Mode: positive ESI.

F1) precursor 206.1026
strong (>30%): 72.0814 [C4H10N+ loss of C4H6O5] 84.0813 [C5H10N+ loss of C3H6O5] 112.0760 [C6H10NO+ loss of C2H6O4] 133.0318 160.0790
medium (5-30%): 60.0452 [C2H6NO+ loss of C6H10O4] 61.0114 70.0658 [C4H8N+ loss of C4H8O5] 110.0716 130.0863 [C6H12NO2+ loss of C2H4O3] 135.0921 142.0863 [C7H12NO2+ loss of CH2O2 + H2O] 178.0722 [C6H12NO5+ loss of C2H4] 206.1031 [precursor]
Assignment: Best ion formula, uncertain: C8H16NO5+. It comes off at 21 s.

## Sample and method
Organism: Rattus norvegicus
MS platform: Q Exactive
Method: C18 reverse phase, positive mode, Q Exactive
Treatment: control diet
Time: time point 1
Extract: methanol-water methanol-water (1:1)
Material: feces
Latitude and longitude as deposited: 42.06 N, 87.67 W
Strain: Sprague Dawley
Study: ONR Primary - Stool and Plasma
Keywords: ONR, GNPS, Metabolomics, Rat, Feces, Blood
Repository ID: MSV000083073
